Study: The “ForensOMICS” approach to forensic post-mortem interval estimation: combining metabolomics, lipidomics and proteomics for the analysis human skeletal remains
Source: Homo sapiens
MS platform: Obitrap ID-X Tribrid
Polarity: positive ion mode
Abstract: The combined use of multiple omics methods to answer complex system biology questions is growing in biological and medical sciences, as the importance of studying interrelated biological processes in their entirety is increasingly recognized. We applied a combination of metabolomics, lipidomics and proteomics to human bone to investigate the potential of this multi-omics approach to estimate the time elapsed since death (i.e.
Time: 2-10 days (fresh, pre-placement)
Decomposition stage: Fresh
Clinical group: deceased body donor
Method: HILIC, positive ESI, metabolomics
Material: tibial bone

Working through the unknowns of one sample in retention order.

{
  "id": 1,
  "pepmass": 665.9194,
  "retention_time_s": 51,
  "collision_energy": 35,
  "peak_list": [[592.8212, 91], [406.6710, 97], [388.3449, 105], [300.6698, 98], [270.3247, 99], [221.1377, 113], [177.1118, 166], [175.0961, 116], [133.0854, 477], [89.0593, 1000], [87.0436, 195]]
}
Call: No formula scored well. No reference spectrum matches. The spectrum may be mixed.

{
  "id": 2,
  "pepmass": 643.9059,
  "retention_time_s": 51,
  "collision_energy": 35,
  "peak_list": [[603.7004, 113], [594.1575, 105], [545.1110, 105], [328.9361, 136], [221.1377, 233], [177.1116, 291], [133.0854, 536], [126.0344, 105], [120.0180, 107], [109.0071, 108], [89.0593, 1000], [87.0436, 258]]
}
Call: No formula scored well. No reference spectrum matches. The spectrum may be mixed.

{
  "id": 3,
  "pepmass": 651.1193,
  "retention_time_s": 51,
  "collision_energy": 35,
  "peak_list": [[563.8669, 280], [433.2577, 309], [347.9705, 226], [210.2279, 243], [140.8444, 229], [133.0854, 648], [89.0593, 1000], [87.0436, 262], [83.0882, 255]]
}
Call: No formula scored well. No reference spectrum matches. The spectrum may be mixed.

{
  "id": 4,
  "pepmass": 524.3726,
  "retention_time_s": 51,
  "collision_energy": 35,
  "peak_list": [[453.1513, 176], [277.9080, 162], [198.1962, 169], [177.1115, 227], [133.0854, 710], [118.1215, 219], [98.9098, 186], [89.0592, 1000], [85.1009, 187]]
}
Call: No formula scored well. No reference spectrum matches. The spectrum may be mixed.

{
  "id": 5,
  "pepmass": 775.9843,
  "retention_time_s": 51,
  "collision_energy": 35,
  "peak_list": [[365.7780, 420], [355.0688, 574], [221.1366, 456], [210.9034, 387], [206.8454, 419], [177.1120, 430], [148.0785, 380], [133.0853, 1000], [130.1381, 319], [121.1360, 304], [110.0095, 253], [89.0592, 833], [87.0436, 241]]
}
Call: No formula scored well. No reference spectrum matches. The spectrum may be mixed.

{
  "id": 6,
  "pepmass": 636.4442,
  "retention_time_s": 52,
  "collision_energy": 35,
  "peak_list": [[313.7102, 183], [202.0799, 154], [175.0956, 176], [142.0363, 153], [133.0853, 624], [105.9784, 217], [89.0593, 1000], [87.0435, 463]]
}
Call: No formula scored well. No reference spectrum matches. The spectrum may be mixed.

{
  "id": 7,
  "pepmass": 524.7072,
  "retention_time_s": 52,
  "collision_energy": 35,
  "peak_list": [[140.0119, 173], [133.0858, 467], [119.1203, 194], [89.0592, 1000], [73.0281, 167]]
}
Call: No formula scored well. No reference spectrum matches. The spectrum may be mixed.

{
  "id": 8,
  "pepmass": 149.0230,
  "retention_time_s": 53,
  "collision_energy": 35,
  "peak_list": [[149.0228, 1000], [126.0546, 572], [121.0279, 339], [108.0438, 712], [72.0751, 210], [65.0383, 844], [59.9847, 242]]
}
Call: The ion is C8H5O3+.

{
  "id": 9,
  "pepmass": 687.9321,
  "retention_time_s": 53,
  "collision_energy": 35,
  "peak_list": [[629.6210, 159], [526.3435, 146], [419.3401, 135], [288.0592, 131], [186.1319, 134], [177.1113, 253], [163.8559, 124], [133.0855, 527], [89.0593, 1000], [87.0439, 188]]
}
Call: No formula scored well. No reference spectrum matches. The spectrum may be mixed.

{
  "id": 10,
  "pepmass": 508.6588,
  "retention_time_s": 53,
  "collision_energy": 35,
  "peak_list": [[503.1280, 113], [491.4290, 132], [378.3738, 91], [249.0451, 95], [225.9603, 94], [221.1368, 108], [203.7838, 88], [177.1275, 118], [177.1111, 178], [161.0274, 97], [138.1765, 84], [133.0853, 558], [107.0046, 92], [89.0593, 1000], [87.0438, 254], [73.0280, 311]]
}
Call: No formula scored well. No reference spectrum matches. The spectrum may be mixed.

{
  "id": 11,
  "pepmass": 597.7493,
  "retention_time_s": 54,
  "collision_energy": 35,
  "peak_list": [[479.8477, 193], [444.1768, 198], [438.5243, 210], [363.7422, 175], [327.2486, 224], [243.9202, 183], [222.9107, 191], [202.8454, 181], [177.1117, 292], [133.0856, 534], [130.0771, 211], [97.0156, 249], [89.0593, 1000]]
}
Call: No formula scored well. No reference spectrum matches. The spectrum may be mixed.

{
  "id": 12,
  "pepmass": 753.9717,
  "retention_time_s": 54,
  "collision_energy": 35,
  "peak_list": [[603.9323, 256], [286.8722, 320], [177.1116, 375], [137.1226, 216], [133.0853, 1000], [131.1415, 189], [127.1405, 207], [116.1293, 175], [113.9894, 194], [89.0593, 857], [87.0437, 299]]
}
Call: No formula scored well. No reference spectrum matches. The spectrum may be mixed.

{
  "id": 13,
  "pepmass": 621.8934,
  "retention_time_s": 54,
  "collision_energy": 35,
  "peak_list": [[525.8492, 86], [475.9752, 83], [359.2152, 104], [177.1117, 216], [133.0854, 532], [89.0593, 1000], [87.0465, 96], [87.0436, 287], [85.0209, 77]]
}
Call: No formula scored well. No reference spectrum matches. The spectrum may be mixed.

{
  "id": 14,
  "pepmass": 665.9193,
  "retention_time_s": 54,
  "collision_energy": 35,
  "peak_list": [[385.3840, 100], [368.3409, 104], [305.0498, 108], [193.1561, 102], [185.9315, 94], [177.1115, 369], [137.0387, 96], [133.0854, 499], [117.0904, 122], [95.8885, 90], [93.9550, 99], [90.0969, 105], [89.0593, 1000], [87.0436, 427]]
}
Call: No formula scored well. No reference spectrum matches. The spectrum may be mixed.

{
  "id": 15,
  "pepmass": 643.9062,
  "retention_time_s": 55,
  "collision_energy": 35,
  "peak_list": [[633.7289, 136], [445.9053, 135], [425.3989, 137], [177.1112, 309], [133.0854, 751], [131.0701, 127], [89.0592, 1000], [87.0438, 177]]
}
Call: No formula scored well. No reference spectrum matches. The spectrum may be mixed.
